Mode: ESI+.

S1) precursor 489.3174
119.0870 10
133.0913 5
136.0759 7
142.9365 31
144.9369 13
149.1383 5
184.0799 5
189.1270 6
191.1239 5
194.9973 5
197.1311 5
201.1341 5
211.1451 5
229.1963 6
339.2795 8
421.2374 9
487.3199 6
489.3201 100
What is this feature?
Ion formula probably C27H46NaO6+. This scan alone may not settle the call. Retention time: 5.1 min.

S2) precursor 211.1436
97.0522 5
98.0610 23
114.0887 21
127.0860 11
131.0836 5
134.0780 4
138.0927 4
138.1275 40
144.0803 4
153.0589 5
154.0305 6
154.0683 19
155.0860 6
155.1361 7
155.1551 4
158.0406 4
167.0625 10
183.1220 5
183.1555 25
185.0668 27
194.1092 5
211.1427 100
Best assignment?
Tentatively Cyclo(proline-leucine), CC(C)CC1NC(=O)C2CCCN2C1=O or a related isomer (C11H18N2O2, [M+H]+). Retention time: 2.9 min.

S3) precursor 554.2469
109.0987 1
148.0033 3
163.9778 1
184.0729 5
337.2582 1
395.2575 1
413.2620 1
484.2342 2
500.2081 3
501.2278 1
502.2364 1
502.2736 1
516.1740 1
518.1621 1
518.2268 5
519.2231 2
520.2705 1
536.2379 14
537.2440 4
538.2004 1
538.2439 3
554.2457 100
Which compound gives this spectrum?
Losses from the precursor: H2O to 536.2379, 2 H2O to 518.2268. Retention time: 4.3 min.

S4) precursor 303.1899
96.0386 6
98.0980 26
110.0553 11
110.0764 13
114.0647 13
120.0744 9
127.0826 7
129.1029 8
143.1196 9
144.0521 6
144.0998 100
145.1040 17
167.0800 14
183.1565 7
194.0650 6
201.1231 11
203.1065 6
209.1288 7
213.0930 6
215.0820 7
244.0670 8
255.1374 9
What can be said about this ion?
Ion C14H27N2O5+, likely [M+H]+ of C14H26N2O5; structure open. Some main peaks are unassigned, so the spectrum may be mixed. Retention time: 2.7 min.

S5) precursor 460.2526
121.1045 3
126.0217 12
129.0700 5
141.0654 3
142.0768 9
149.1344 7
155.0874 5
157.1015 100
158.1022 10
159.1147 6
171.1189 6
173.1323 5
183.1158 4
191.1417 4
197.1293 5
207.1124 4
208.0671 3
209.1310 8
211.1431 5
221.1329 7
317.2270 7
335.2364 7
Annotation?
By mass alone: 157.1015 C12H13+, 129.0700 C10H9+. Retention time: 4.1 min.

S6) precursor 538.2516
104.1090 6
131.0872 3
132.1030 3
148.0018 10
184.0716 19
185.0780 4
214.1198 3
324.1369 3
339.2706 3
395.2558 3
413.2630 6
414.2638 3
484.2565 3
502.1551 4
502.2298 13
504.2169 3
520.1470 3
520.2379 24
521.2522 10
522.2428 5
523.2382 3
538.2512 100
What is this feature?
Formula candidates: C29H36N3O7+ 0.31. Losses from the precursor: H2O to 520.2379, 2 H2O to 502.2298. Retention time: 4.8 min.

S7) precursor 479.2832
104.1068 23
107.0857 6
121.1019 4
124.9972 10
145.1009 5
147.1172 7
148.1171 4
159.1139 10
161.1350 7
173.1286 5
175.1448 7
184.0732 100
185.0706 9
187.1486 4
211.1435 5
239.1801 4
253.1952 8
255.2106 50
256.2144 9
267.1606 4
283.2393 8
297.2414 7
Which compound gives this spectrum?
By mass alone: 147.1172 C11H15+, 145.1009 C11H13+, 107.0857 C8H11+, 104.1068 C5H14NO+. Possible markers: 104.1068 (choline). Retention time: 5.3 min.

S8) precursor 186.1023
101.9498 2
103.0565 8
115.0452 3
117.0704 2
120.0601 2
128.0529 2
129.0542 3
130.0638 17 C9H8N+
131.0684 2
140.0429 3
143.0569 5
144.0689 20
145.0800 4
146.0556 2
155.0601 5 C10H7N2+
157.0771 5
159.0949 15
170.0701 28 C10H8N3+
171.0797 68
172.0807 16
184.0855 12
186.1006 100 C11H12N3+ (precursor)
Annotation?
Ion C11H12N3+, likely [M+H]+ of C11H11N3; structure open. Retention time: 3.7 min.
Ranked candidates for C11H11N3 [M+H]+: N-methyl-5-phenylpyrimidin-2-amine, CNc1ncc(-c2ccccc2)cn1, p=38%; something else, p=62%

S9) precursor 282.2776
95.0844 4 C7H11+
97.0656 2 C6H9O+
100.0761 2 C5H10NO+
107.0866 9
108.0781 3
109.1038 5
110.0952 3 C7H12N+
121.0993 4 C9H13+
123.1114 3
135.1232 5
146.9780 3
159.1231 3
237.9957 3
252.2691 40 C17H34N+
253.2708 13
256.0045 5
262.2509 6
264.2087 2
264.2654 51 C18H34N+
265.2691 8
266.2853 20
282.2771 100 C18H36NO+ (precursor)
Best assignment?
Ion formula C18H36NO+; adduct and structure open. This scan alone may not settle the call. Retention time: 5.4 min.

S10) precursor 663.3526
110.0725 3
120.0760 2
132.0759 3
136.0729 13
159.0929 2
171.1497 17 C9H19N2O+
188.0707 7 C11H10NO2+
199.1436 20 C10H19N2O2+
200.1436 2
205.0676 3
205.0953 13 C11H13N2O2+
229.1486 6
233.1264 7 C13H17N2O2+
256.1425 3
261.1243 5
302.1496 100 C16H20N3O3+
303.1519 20
304.1543 3
326.1733 4 C20H24NO3+
344.1902 4 C14H26N5O5+
465.2098 13
466.2094 2
Identity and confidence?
Likely Tynorphin, CC(C)C(N)C(=O)NC(C(=O)NC(Cc1ccc(O)cc1)C(=O)N1CCCC1C(=O)NC(Cc1c[nH]c2ccccc12)C(=O)O)C(C)C or a close isomer (C35H46N6O7, [M+H]+). Class: Polypeptides. Retention time: 3.6 min.
Ranked candidates for C35H46N6O7 [M+H]+: Tynorphin, CC(C)C(N)C(=O)NC(C(=O)NC(Cc1ccc(O)cc1)C(=O)N1CCCC1C(=O)NC(Cc1c[nH]c2ccccc12)C(=O)O)C(C)C, p=74%; something else, p=26%

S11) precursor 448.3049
145.1015 41 C11H13+
149.1292 21
159.1215 11
161.1288 20
173.1317 11 C13H17+
185.1310 10 C14H17+
199.1515 16
201.1618 11 C15H21+
203.1723 9
209.1374 16 C9H21O5+
213.1607 23
215.1798 20 C16H23+
225.1594 11
227.1314 10
241.1911 12
255.1986 16
309.2540 100 C23H33+
310.2594 13
319.2322 17
337.2563 21
355.2581 39
356.2645 10
Annotation?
Ion C26H42NO5+, likely [M+H]+ of C26H41NO5; structure open. Class: Steroids and steroid derivatives. This scan alone may not settle the call. Retention time: 4.8 min.
Ranked candidates for C26H41NO5 [M+H]+: 7-oxo-glycolithocholate, CC(CCC(=O)NCC(=O)O)C1CCC2C3C(=O)CC4CC(O)CCC4(C)C3CCC12C, p=10%; CC(CCC(=O)NCC(=O)O)C1CCC2C3CC(=O)C4CC(O)CCC4(C)C3CCC12C (in silico), p=5%; something else, p=85%

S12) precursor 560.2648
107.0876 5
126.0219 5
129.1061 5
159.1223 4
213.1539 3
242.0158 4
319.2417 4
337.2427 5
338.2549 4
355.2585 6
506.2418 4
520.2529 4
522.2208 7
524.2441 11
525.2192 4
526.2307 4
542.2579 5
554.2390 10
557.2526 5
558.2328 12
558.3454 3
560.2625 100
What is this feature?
Losses from the precursor: 2 H2O to 524.2441. By mass alone: 159.1223 C6H15N4O+. Retention time: 4.4 min.

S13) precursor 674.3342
169.0920 10
185.0949 9 C13H13O+
185.1624 10
186.0649 9 C10H8N3O+
186.1220 14 C8H16N3O2+
187.1129 10
197.0930 17
213.1514 11
214.1163 100
215.1015 25
217.0814 11
217.1247 12
229.1153 27
245.0541 9
245.0788 30
298.1348 12
311.1385 11 C18H19N2O3+
344.1464 37
345.1579 10
443.2144 12 C19H31N4O8+
445.1932 8 C18H29N4O9+
461.2203 10
Identity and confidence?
Ion C28H48N7O12+, likely [M+H]+ of C28H47N7O12; structure open. Class: Carboxylic acids and derivatives. This scan alone may not settle the call. Retention time: 2.8 min.

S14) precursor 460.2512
95.0904 7
123.0844 8
126.0214 18 C2H8NO3S+
129.0559 8
133.0798 7
142.9334 13
145.1008 9 C11H13+
157.0993 100 C12H13+
158.1041 6
159.0976 7
159.1174 7 C12H15+
163.1484 9 C12H19+
177.1219 7
183.1161 8 C14H15+
209.1331 13 C16H17+
211.1536 8
239.1638 6 C14H23O3+
248.1537 8
287.1938 7
317.2280 6 C21H33S+
335.2343 15 C24H31O+
387.2161 7
Annotation?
Ion formula probably C26H38NO4S+. This ion alone may not settle the call. Retention time: 4.1 min.

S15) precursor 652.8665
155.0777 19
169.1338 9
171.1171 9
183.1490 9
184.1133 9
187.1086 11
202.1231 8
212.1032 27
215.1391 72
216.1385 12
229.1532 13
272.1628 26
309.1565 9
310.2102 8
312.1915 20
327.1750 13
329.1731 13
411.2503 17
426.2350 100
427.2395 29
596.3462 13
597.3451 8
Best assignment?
By mass alone: 171.1171 C13H15+, 169.1338 C9H17N2O+. Retention time: 3.3 min.

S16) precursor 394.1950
103.0484 7 C3H7N2O2+
110.0708 6 C5H8N3+
120.0803 100 C8H10N+
121.0867 12
129.0970 5
132.1009 7 C6H14NO2+
138.0941 5
141.1042 8
156.0772 6
166.0898 5
167.0852 5 C13H11+
175.0837 6
191.1181 5 C11H15N2O+
201.1224 38 C9H17N2O3+
202.1324 5 C12H16N3+
203.0936 5
212.0922 6 C10H14NO4+
217.0972 15 C12H13N2O2+
229.1533 6 C11H21N2O3+
235.1079 17 C12H15N2O3+
247.1243 11
264.1212 6 C14H18NO4+
Annotation?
Ion C19H28N3O6+, likely [M+H]+ of C19H27N3O6; structure open. Retention time: 3.2 min.
Ranked candidates for C19H27N3O6 [M+H]+: Asp-Phe-Leu, CC(C)CC(NC(=O)C(Cc1ccccc1)NC(=O)C(N)CC(=O)O)C(=O)O, p=9%; Leu-Asp-Phe, CC(C)CC(N)C(=O)NC(CC(=O)O)C(=O)NC(Cc1ccccc1)C(=O)O, p=8%; Phe-Asp-Leu, CC(C)CC(NC(=O)C(CC(=O)O)NC(=O)C(N)Cc1ccccc1)C(=O)O, p=7%; Asp-Leu-Phe, CC(C)CC(NC(=O)C(N)CC(=O)O)C(=O)NC(Cc1ccccc1)C(=O)O, p=5%; Asp-Phe-Ile, CCC(C)C(NC(=O)C(Cc1ccccc1)NC(=O)C(N)CC(=O)O)C(=O)O, p=5%; something else, p=66%

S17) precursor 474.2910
118.0805 8
129.1013 14 C6H13N2O+
131.0806 18 C5H11N2O2+
132.0871 12
136.0770 11
141.0655 10 C6H9N2O2+
155.1210 9
157.1007 12 C12H13+
159.0754 34 C6H11N2O3+
171.1480 100 C9H19N2O+
175.1119 59 C12H15O+
183.1123 8 C9H15N2O2+
197.1307 10 C15H17+
199.1417 49
201.1213 15
213.1254 10 C15H17O+
215.1022 8 C9H15N2O4+
229.1529 11 C11H21N2O3+
240.1336 14 C11H18N3O3+
276.1543 30 C11H22N3O5+
300.1794 8 C15H26NO5+
357.2034 16
What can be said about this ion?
Ion formula probably C21H40N5O7+. This scan alone may not settle the call. Retention time: 2.4 min.

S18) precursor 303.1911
98.0966 17 C6H12N+
102.0493 4
110.0696 3
111.0755 4
120.0808 8 C8H10N+
129.1032 7
130.0618 5
130.0912 5
132.1038 3
143.1189 40
144.1009 100 C7H14NO2+
145.1028 10
152.0627 4
157.0673 4
158.0374 3
158.0925 3
164.0303 5
168.0788 4
187.1098 4
251.1636 3
266.1819 4
273.1182 4
Annotation?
Ion C14H27N2O5+, likely [M+H]+ of C14H26N2O5; structure open. This scan alone may not settle the call. Retention time: 2.8 min.

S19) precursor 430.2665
101.0688 19
114.0634 7
129.0638 25
132.1007 40 C6H14NO2+
143.1156 49
144.0978 6
155.0804 10 C7H11N2O2+
157.0942 6
157.1325 7 C8H17N2O+
171.1123 68 C8H15N2O2+
172.1157 10
197.1275 9 C10H17N2O2+
200.0999 21
203.1396 36 C9H19N2O3+
215.1397 8 C10H19N2O3+
217.1246 7
228.0785 9 C17H10N+
228.1354 100
229.1381 13
260.1606 9
271.1736 11 C12H23N4O3+
299.1792 10
Which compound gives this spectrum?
Ion formula probably C19H36N5O6+. This spectrum alone may not be enough to confirm it. Retention time: 2.4 min.

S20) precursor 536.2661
148.0042 100 C2H7NNaO3S+
149.0064 5
149.9960 4
208.0675 3
335.2422 5 C17H35O6+
375.2259 6
393.2433 13
394.2488 4
411.2494 61
412.2513 18
413.2523 4
462.2625 5 C24H41NNaO4S+
484.2421 3
500.2481 11
501.2457 6
502.2370 4
516.2113 3
518.2510 21 C26H41NNaO6S+
519.2612 6
533.2846 4
534.2226 6
536.2662 15 C26H43NNaO7S+ (precursor)
What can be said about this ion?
Tentatively CC(CCC(=O)NCCS(=O)(=O)O)C1CCC2C3C(O)CC4CC(O)CCC4(C)C3CC(=O)C12C or a related isomer (C26H43NO7S, [M+Na]+). Class: Steroids and steroid derivatives. Retention time: 4.0 min.

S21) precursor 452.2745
104.1038 17
121.0953 21
124.9951 18
145.1008 21 C11H13+
147.1171 23 C11H15+
149.1321 56 C11H17+
161.1305 27 C12H17+
163.1442 19
175.1482 27 C13H19+
184.0775 19
187.1544 23
189.1667 33
201.1645 17 C15H21+
215.1812 47
229.1915 24
253.1737 19
257.2266 26 C19H29+
280.2669 19
305.1995 18
311.2545 100 C19H35O3+
415.3173 60
416.3230 31
Which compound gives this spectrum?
Ion formula C21H43NO7P+; adduct and structure open. Class: Glycerophospholipids. This scan alone may not settle the call. Retention time: 5.6 min.

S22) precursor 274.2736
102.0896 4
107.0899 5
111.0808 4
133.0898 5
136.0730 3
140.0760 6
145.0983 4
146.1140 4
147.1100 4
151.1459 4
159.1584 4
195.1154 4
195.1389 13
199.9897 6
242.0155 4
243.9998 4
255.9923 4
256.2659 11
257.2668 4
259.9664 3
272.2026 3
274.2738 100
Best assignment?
Ion formula C16H36NO2+; adduct and structure open. This scan alone may not settle the call. Retention time: 4.8 min.

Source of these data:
Source given for the study: animalia
Mass spectrometer: maXis
Preparation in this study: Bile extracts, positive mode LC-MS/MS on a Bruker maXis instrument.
Material: bile
Method: positive mode LC-MS/MS, maXis
Title: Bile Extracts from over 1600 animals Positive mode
